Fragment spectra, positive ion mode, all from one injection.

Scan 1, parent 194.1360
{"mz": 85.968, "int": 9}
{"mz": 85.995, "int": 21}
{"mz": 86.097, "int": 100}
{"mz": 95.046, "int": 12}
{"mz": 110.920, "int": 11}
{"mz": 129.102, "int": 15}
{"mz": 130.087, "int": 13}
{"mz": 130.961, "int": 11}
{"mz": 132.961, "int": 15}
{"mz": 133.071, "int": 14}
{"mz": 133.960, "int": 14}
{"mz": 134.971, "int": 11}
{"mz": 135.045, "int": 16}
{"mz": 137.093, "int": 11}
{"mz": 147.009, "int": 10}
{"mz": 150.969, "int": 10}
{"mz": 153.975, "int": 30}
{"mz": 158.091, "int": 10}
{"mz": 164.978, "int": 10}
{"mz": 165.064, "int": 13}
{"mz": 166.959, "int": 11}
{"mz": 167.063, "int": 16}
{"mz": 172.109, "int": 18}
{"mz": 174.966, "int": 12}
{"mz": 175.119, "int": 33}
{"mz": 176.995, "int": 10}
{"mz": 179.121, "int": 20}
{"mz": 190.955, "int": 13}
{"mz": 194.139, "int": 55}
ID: No confident match or formula. Elutes at 1.3 min.

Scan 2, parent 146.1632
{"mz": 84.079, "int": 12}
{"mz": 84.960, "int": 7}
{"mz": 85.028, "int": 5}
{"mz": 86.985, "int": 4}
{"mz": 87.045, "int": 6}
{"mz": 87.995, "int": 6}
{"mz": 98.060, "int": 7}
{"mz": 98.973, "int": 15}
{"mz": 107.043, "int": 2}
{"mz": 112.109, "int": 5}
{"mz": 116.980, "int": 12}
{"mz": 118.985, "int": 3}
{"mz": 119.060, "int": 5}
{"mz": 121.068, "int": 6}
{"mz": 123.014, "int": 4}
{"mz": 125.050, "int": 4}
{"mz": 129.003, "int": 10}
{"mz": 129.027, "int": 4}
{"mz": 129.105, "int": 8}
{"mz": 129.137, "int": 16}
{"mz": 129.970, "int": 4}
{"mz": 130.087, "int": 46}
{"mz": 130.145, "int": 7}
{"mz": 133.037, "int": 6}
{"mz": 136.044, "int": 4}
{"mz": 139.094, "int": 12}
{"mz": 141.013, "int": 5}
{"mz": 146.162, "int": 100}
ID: Precursor loses NH3 to 129.137. Low-mass fragments fit 129.137 C7H17N2+. Elutes at 1.5 min.

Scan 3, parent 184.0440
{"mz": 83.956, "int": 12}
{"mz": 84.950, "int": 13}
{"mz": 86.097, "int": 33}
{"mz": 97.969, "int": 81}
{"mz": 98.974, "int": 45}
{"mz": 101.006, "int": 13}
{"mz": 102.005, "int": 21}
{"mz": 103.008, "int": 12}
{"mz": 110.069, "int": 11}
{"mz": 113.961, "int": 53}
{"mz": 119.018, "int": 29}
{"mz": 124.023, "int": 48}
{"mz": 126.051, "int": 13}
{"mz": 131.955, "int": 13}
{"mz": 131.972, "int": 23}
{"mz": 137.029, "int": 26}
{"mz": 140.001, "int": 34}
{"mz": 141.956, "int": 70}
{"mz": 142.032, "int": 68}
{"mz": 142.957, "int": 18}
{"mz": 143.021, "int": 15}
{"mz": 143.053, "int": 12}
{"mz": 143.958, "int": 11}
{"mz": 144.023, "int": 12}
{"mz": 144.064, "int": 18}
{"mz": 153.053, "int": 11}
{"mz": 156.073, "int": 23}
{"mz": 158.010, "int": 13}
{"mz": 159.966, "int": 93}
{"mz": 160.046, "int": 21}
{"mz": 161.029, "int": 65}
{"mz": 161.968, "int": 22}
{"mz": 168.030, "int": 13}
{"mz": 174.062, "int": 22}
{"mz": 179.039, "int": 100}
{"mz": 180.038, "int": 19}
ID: Precursor loses C2H2O to 142.032, C2H4O2 to 124.023. Elutes at 1.5 min.

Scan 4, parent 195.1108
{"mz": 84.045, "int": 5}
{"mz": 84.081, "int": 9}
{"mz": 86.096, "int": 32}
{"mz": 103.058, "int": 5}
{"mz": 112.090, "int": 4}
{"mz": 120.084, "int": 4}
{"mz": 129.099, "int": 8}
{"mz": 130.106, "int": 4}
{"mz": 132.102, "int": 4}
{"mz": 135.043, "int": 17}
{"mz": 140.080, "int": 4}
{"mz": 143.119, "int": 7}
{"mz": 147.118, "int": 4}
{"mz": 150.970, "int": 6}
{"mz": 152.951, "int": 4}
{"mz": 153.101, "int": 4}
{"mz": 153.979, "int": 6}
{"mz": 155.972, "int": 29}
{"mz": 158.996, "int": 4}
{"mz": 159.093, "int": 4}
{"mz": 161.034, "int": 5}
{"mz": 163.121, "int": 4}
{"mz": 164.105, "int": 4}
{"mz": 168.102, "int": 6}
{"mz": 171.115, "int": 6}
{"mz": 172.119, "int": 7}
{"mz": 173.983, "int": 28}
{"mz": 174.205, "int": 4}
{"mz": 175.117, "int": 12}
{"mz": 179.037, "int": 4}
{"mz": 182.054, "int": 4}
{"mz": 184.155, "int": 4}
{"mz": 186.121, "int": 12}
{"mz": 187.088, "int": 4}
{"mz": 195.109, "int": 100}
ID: The ion is C8H16N2NaO2+. This ion alone may not settle the call. Elutes at 1.6 min.

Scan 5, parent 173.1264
{"mz": 84.082, "int": 11}
{"mz": 84.962, "int": 5}
{"mz": 111.990, "int": 5}
{"mz": 112.030, "int": 6}
{"mz": 112.079, "int": 9}
{"mz": 113.108, "int": 5} = C6H13N2+ (loss of C2H4O2)
{"mz": 114.052, "int": 5}
{"mz": 114.090, "int": 62} = C6H12NO+ (loss of C2H5NO)
{"mz": 115.094, "int": 5}
{"mz": 121.040, "int": 5}
{"mz": 122.036, "int": 5}
{"mz": 123.039, "int": 4}
{"mz": 129.099, "int": 16}
{"mz": 130.063, "int": 5}
{"mz": 130.088, "int": 5}
{"mz": 131.062, "int": 4}
{"mz": 131.117, "int": 36} = C6H15N2O+ (loss of C2H2O)
{"mz": 132.959, "int": 9}
{"mz": 133.955, "int": 4}
{"mz": 137.025, "int": 5}
{"mz": 141.940, "int": 5}
{"mz": 142.043, "int": 4}
{"mz": 144.033, "int": 7}
{"mz": 145.036, "int": 5}
{"mz": 146.055, "int": 5}
{"mz": 147.110, "int": 6} = C6H15N2O2+ (loss of C2H2)
{"mz": 149.043, "int": 5}
{"mz": 149.078, "int": 6}
{"mz": 150.045, "int": 5}
{"mz": 150.970, "int": 7}
{"mz": 151.055, "int": 5}
{"mz": 155.123, "int": 6}
{"mz": 155.971, "int": 6}
{"mz": 158.136, "int": 5}
{"mz": 159.797, "int": 5}
{"mz": 173.127, "int": 100} = C8H17N2O2+ precursor
ID: C8H17N2O2+; most likely C8H16N2O2 as [M+H]+. No structure assigned. Estimated probability 0.75. Elutes at 1.6 min.

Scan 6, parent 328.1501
{"mz": 84.080, "int": 21} = C5H10N+
{"mz": 86.095, "int": 16} = C5H12N+
{"mz": 104.106, "int": 18} = C5H14NO+
{"mz": 116.068, "int": 15} = C5H10NO2+
{"mz": 129.062, "int": 6}
{"mz": 129.099, "int": 20}
{"mz": 133.061, "int": 5}
{"mz": 136.077, "int": 10}
{"mz": 145.085, "int": 5} = C7H13O3+ (loss of C5H14NO4P)
{"mz": 149.068, "int": 5}
{"mz": 166.081, "int": 5}
{"mz": 169.099, "int": 5} = C6H18O3P+ (loss of C6H9NO4)
{"mz": 172.106, "int": 6}
{"mz": 175.086, "int": 6}
{"mz": 183.153, "int": 5}
{"mz": 184.070, "int": 94} = C5H15NO4P+ (loss of C7H12O3)
{"mz": 186.121, "int": 8}
{"mz": 187.105, "int": 5}
{"mz": 194.102, "int": 5}
{"mz": 204.057, "int": 5}
{"mz": 208.061, "int": 5}
{"mz": 213.090, "int": 5}
{"mz": 214.117, "int": 12} = C7H21NO4P+ (loss of C5H6O3)
{"mz": 236.125, "int": 5}
{"mz": 237.128, "int": 7}
{"mz": 240.114, "int": 5}
{"mz": 242.147, "int": 10} = C9H25NO4P+ (loss of C3H2O3)
{"mz": 245.059, "int": 6}
{"mz": 262.152, "int": 5}
{"mz": 308.145, "int": 5}
{"mz": 310.127, "int": 6}
{"mz": 310.149, "int": 8}
{"mz": 313.188, "int": 5}
{"mz": 318.666, "int": 7}
{"mz": 326.164, "int": 15}
{"mz": 328.149, "int": 100} = C12H27NO7P+ precursor
ID: A weak lead: LPC 4:0, C12H26NO7P, [M+H]+. Estimated probability 0.58. Elutes at 1.8 min.

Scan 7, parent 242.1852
{"mz": 84.082, "int": 10} = C5H10N+ (loss of C7H14N2O2)
{"mz": 86.096, "int": 19} = C5H12N+ (loss of C7H12N2O2)
{"mz": 98.975, "int": 5}
{"mz": 111.041, "int": 3}
{"mz": 114.067, "int": 7}
{"mz": 129.061, "int": 6}
{"mz": 129.101, "int": 9} = C6H13N2O+ (loss of C6H11NO)
{"mz": 141.102, "int": 10} = C7H13N2O+ (loss of C5H11NO)
{"mz": 142.105, "int": 7}
{"mz": 143.119, "int": 3}
{"mz": 147.109, "int": 6}
{"mz": 161.025, "int": 3}
{"mz": 170.106, "int": 5}
{"mz": 171.114, "int": 3}
{"mz": 175.117, "int": 4}
{"mz": 179.041, "int": 5}
{"mz": 186.077, "int": 3}
{"mz": 187.142, "int": 9} = C9H19N2O2+ (loss of C3H5N)
{"mz": 195.017, "int": 4}
{"mz": 197.162, "int": 6} = C11H21N2O+ (loss of CH3NO)
{"mz": 199.117, "int": 4}
{"mz": 203.115, "int": 3}
{"mz": 212.138, "int": 3} = C10H18N3O2+ (loss of C2H6)
{"mz": 221.030, "int": 3}
{"mz": 223.105, "int": 4}
{"mz": 225.114, "int": 3}
{"mz": 225.159, "int": 33} = C12H21N2O2+ (loss of NH3)
{"mz": 226.154, "int": 4} = C11H20N3O2+ (loss of CH4)
{"mz": 235.120, "int": 4}
{"mz": 242.184, "int": 100} = C12H24N3O2+ precursor
ID: Tentative composition C12H24N3O2+. Estimated probability 0.83. Elutes at 1.8 min.
Candidates for C12H25N3O3 [M+H-H2O]+, with the chance of each: H-Lys-Leu-OH, CC(C)CC(NC(=O)C(N)CCCCN)C(=O)O (0.14); none of these (0.86)

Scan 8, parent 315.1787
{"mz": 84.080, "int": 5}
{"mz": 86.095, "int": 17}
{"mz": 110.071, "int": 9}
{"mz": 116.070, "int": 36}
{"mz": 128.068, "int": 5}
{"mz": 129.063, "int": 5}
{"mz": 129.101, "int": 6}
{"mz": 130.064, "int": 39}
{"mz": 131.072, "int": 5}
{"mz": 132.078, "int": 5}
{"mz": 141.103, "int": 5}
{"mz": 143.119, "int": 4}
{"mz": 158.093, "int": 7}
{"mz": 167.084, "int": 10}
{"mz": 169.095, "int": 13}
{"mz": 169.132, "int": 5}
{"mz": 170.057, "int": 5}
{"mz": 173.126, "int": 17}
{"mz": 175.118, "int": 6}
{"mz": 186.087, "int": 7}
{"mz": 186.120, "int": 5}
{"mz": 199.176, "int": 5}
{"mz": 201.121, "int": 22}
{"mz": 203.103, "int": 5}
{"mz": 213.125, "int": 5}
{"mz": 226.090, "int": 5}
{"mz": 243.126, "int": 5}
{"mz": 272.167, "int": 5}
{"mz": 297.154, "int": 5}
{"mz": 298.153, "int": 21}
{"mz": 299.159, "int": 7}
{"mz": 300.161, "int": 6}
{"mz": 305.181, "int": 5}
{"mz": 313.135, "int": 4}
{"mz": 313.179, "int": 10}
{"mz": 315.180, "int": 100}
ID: Precursor loses NH3 to 298.153. Low-mass fragments fit 130.064 C9H8N+, 116.070 C5H10NO2+, 86.095 C5H12N+, 84.080 C5H10N+. Often a marker: 130.064 (indole methylene), 86.095 (leucine or isoleucine immonium); isomers are possible. Elutes at 1.8 min.

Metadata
Organism: Mus musculus
Mass spectrometer: maXis
Study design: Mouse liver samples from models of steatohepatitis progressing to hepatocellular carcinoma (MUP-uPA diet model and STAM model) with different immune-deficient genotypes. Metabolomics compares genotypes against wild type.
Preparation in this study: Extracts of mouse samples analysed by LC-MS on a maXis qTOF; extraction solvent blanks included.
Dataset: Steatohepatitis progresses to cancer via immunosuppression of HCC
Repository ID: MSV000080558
